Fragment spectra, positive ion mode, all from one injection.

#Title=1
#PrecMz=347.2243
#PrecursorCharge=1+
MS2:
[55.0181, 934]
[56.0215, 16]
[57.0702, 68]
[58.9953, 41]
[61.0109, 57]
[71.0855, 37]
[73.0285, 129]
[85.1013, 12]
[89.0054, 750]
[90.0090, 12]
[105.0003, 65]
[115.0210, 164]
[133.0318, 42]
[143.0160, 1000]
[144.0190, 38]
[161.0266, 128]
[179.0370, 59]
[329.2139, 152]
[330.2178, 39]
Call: [M+H]+ of C18H34O4S; a weak lead is 3-(3-dodecoxy-3-oxopropyl)sulfanylpropanoic acid, CCCCCCCCCCCCOC(=O)CCSCCC(=O)O or something close to it. (p = 0.66). Retention time: 14.9 min.
Possible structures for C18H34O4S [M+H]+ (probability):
3-(3-dodecoxy-3-oxopropyl)sulfanylpropanoic acid, CCCCCCCCCCCCOC(=O)CCSCCC(=O)O (66%)
not listed (34%)
Peaks:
329.2139 C18H33O3S+ loss of H2O
179.0370 C6H11O4S+
161.0266 C6H9O3S+
143.0160 C6H7O2S+
133.0318 C5H9O2S+
115.0210 C5H7OS+
105.0003 C3H5O2S+
89.0054 C3H5OS+
73.0285 C3H5O2+
61.0109 C2H5S+
58.9953 C2H3S+
57.0702 C4H9+
55.0181 C3H3O+

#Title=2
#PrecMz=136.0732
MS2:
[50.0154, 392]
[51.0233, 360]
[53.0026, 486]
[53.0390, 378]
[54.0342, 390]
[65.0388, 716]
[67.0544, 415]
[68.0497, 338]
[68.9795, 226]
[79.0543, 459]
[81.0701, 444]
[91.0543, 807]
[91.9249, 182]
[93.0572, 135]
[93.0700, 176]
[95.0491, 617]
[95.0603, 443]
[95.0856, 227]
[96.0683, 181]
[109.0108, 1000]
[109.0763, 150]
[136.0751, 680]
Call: Ion formula C6H11NNaO+; adduct and structure open. This ion alone may not settle the call. (p = 0.95). Retention time: 14.9 min.
Peaks:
95.0491 C6H7O+ loss of H4NNa
81.0701 C6H9+ loss of H2NNaO
79.0543 C6H7+ loss of H4NNaO
68.0497 C4H6N+ loss of C2H5NaO
67.0544 C5H7+ loss of CH4NNaO
65.0388 C5H5+ loss of CH6NNaO
54.0342 C3H4N+ loss of C3H7NaO
53.0390 C4H5+ loss of C2H6NNaO
53.0026 C3HO+ loss of C3H10NNa
51.0233 C4H3+ loss of C2H8NNaO
50.0154 C4H2+•

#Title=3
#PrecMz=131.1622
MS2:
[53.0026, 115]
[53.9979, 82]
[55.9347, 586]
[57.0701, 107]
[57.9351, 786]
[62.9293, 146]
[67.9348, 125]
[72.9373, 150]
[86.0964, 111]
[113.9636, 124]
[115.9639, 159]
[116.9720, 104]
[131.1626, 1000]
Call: Reads as inorganic or metal-containing ion. (p = 0.80). Retention time: 14.9 min.

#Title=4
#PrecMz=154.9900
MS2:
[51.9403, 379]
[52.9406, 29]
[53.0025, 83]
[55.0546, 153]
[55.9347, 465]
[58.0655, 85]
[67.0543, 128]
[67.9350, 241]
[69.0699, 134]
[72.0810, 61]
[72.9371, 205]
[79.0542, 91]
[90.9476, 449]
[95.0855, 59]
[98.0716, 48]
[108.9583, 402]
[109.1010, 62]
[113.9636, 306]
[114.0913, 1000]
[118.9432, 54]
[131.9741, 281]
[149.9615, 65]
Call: Reads as inorganic or metal-containing ion. (p = 0.80). Retention time: 14.8 min.

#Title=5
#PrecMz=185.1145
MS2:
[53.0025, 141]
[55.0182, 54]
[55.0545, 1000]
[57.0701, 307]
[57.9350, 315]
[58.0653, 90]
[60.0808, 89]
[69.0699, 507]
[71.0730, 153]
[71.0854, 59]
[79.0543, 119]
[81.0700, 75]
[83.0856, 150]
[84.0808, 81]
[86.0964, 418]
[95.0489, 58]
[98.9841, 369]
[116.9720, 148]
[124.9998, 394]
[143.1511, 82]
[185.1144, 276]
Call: Small ions: 71.0854 C5H11+, 60.0808 C3H10N+, 57.0701 C4H9+. Retention time: 14.9 min.

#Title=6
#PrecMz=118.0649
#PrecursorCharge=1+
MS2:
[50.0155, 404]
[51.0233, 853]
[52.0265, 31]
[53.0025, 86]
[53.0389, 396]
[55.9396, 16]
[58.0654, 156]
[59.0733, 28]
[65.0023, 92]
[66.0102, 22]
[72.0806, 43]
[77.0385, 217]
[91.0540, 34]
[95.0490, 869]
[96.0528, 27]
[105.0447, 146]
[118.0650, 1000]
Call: Ion formula C8H8N+; adduct and structure open. (p = 0.99). Retention time: 14.9 min.
Peaks:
118.0650 precursor
77.0385 C6H5+ loss of C2H3N
53.0389 C4H5+ loss of C4H3N
51.0233 C4H3+ loss of C4H5N
50.0155 C4H2+•

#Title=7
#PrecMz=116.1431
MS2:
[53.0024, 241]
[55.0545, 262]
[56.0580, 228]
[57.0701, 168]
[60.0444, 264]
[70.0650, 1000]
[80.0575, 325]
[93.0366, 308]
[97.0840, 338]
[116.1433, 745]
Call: Ion formula probably C7H18N+. Retention time: 14.8 min.

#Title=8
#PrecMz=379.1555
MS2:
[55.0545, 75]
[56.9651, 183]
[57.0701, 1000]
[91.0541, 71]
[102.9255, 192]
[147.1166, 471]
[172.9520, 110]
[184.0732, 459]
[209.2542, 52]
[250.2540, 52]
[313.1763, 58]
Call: Small ions: 147.1166 C11H15+, 91.0541 C7H7+, 57.0701 C4H9+, 55.0545 C4H7+. Retention time: 14.9 min.

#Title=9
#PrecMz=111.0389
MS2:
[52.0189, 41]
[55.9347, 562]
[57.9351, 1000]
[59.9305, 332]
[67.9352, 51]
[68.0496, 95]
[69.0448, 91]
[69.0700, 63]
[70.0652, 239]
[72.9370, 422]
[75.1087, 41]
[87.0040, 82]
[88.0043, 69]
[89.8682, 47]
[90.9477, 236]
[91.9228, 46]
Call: Reads as inorganic or metal-containing ion. (p = 0.80). Retention time: 15.0 min.

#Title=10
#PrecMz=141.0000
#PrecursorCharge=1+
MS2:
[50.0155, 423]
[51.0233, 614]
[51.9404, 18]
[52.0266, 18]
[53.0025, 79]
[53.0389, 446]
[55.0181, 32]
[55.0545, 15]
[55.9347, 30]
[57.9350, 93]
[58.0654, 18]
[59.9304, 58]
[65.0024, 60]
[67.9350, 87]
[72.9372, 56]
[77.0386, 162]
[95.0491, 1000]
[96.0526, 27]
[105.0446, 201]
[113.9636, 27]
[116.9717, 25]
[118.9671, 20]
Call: Ion formula C6H5O2S+; adduct and structure open. Class: Benzene and substituted derivatives. (p = 0.99). Retention time: 14.8 min.
Peaks:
77.0386 C6H5+ loss of O2S
65.0024 C4HO+ loss of C2H4OS
53.0389 C4H5+ loss of C2O2S
53.0025 C3HO+ loss of C3H4OS
51.0233 C4H3+ loss of C2H2O2S
50.0155 C4H2+•

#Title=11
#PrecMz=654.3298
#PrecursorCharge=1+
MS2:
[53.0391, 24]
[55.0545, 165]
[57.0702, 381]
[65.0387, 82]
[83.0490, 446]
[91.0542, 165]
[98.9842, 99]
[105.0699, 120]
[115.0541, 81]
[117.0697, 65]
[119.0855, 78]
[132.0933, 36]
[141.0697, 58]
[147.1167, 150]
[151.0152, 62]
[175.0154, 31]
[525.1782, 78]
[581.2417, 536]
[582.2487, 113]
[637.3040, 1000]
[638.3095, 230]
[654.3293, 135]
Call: [M+NH4]+ of C33H50O8P2; best candidate, uncertain: CC(C)(C)c1ccc(OP2(=O)OCC3(CO2)COP(=O)(Oc2ccc(C(C)(C)C)cc2C(C)(C)C)OC3)c(C(C)(C)C)c1. (p = 0.65). Retention time: 14.9 min.
Possible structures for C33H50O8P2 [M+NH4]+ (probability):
CC(C)(C)c1ccc(OP2(=O)OCC3(CO2)COP(=O)(Oc2ccc(C(C)(C)C)cc2C(C)(C)C)OC3)c(C(C)(C)C)c1 (65%)
not listed (35%)
Peaks:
654.3293 precursor
637.3040 C33H51O8P2+ loss of NH3
582.2487 C29H44O8P2+•
581.2417 C29H43O8P2+ loss of C4H11N
525.1782 C25H35O8P2+
151.0152 C4H8O4P+
147.1167 C11H15+
141.0697 C11H9+
119.0855 C9H11+
117.0697 C9H9+
115.0541 C9H7+
105.0699 C8H9+
98.9842 H4O4P+
91.0542 C7H7+
83.0490 C5H7O+
65.0387 C5H5+
57.0702 C4H9+
55.0545 C4H7+

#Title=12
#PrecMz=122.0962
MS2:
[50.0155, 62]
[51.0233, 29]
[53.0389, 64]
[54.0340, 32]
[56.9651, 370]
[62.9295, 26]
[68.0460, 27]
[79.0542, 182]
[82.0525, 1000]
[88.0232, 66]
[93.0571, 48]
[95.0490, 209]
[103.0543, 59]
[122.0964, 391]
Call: Ion formula C8H12N+; adduct and structure open. Much of the strong signal is not assigned to this ion. Retention time: 15.0 min.

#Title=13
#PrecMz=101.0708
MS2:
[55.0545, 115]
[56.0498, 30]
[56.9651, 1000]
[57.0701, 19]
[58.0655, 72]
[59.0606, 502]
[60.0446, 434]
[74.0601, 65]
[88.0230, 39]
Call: Ion formula C4H9N2O+; adduct and structure open. Retention time: 14.9 min.

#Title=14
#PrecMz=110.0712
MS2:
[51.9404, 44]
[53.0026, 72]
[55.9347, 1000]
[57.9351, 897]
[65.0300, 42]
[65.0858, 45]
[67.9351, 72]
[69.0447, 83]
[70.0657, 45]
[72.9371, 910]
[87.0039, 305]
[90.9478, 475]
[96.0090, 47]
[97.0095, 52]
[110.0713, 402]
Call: Reads as inorganic or metal-containing ion. A better scan would help confirm this. (p = 0.78). Retention time: 14.8 min.

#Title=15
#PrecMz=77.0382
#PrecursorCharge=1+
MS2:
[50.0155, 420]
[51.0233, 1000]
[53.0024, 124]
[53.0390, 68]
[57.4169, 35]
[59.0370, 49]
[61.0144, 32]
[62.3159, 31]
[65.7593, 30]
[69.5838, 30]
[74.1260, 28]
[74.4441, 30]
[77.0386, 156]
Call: Ion formula C6H5+; adduct and structure open. May be an in-source fragment. (p = 0.97). Retention time: 14.9 min.
Peaks:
77.0386 precursor
51.0233 C4H3+ loss of C2H2
50.0155 C4H2+•

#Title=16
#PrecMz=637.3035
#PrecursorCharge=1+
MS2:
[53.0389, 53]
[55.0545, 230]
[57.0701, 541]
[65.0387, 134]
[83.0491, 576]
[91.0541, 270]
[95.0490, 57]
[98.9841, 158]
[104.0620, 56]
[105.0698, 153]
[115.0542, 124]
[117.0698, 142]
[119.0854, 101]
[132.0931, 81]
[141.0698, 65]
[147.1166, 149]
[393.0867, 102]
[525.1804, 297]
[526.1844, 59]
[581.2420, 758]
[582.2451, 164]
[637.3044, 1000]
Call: [M+H]+ of C33H50O8P2; best candidate, uncertain: CC(C)(C)c1ccc(OP2(=O)OCC3(CO2)COP(=O)(Oc2ccc(C(C)(C)C)cc2C(C)(C)C)OC3)c(C(C)(C)C)c1. (p = 0.68). Retention time: 14.9 min.
Possible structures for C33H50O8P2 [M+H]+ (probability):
CC(C)(C)c1ccc(OP2(=O)OCC3(CO2)COP(=O)(Oc2ccc(C(C)(C)C)cc2C(C)(C)C)OC3)c(C(C)(C)C)c1 (68%)
not listed (32%)
Peaks:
637.3044 precursor
581.2420 C29H43O8P2+ loss of C4H8
525.1804 C25H35O8P2+
393.0867 C15H23O8P2+
147.1166 C11H15+
141.0698 C11H9+
132.0931 C10H12+•
119.0854 C9H11+
117.0698 C9H9+
115.0542 C9H7+
105.0698 C8H9+
98.9841 H4O4P+
95.0490 C6H7O+
91.0541 C7H7+
83.0491 C5H7O+
65.0387 C5H5+
57.0701 C4H9+
55.0545 C4H7+
53.0389 C4H5+

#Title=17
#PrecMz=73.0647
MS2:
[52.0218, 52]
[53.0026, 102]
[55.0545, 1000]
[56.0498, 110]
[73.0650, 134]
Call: C4H9O+; most likely C4H8O as [M+H]+. No structure assigned. (p = 0.97). Retention time: 15.0 min.
Possible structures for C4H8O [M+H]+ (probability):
Butanone, CCC(C)=O (23%)
2-methylpropanal, CC(C)C=O (13%)
Tetrahydrofuran, C1CCOC1 (7%)
3-Buten-1-ol, C=CCCO (6%)
Cyclobutanol, OC1CCC1 (3%)
not listed (48%)
Peaks:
73.0650 precursor
55.0545 C4H7+ loss of H2O

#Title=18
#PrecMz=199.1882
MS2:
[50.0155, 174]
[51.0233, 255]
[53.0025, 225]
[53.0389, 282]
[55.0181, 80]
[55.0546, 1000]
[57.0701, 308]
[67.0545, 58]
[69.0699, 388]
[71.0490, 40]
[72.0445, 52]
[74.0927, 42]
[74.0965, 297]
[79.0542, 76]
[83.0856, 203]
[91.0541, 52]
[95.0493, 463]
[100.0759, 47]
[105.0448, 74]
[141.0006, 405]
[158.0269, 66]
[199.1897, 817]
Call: C12H24NO+; most likely C12H23NO as [M+H]+. No structure assigned. The selected precursor is its M+1 isotope peak. (p = 0.92). Retention time: 14.9 min.

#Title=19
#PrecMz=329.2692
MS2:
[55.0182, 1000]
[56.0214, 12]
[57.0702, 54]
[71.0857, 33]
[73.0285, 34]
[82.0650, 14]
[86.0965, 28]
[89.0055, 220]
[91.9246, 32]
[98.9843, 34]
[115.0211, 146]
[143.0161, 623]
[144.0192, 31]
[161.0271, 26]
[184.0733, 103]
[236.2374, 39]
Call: Ion formula probably C19H37O4+. A better scan would help confirm this. Much of the strong signal is not assigned to this ion. Retention time: 14.9 min.

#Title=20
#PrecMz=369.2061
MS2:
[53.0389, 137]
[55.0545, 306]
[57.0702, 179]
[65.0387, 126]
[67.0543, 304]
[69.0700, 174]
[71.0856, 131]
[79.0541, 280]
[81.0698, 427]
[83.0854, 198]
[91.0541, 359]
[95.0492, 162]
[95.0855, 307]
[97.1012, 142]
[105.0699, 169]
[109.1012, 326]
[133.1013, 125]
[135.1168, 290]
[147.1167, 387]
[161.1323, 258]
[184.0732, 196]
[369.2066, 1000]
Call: Small ions: 161.1323 C12H17+, 147.1167 C11H15+, 135.1168 C10H15+, 133.1013 C10H13+, 109.1012 C8H13+, 105.0699 C8H9+, 97.1012 C7H13+, 95.0855 C7H11+, 95.0492 C6H7O+, 91.0541 C7H7+, 83.0854 C6H11+, 81.0698 C6H9+, 79.0541 C6H7+, 71.0856 C5H11+, 69.0700 C5H9+, 67.0543 C5H7+, 65.0387 C5H5+, 57.0702 C4H9+, 55.0545 C4H7+, 53.0389 C4H5+. Often a marker: 91.0541 (benzyl or tropylium); isomers are possible. Retention time: 14.9 min.

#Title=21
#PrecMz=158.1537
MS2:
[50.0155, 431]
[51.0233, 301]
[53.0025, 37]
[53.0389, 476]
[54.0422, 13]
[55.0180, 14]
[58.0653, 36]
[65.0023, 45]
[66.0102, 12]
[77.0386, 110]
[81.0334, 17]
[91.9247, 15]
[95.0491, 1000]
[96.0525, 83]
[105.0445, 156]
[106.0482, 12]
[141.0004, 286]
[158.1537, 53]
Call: No confident match or formula. Retention time: 14.9 min.

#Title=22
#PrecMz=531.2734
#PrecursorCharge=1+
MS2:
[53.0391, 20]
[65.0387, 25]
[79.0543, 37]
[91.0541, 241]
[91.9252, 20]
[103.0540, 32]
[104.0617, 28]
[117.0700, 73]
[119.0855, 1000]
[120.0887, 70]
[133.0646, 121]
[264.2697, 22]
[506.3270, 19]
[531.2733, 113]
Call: Ranked ion formulas (unconfirmed): C33H39O6+ (81% of fragment height). Assuming C33H39O6+: fragments: 133.0646 C9H9O+, 119.0855 C9H11+, 117.0700 C9H9+, 91.0541 C7H7+. Retention time: 14.9 min.

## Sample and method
Organism: Homo sapiens
Mass spectrometer: Q Exactive
Sample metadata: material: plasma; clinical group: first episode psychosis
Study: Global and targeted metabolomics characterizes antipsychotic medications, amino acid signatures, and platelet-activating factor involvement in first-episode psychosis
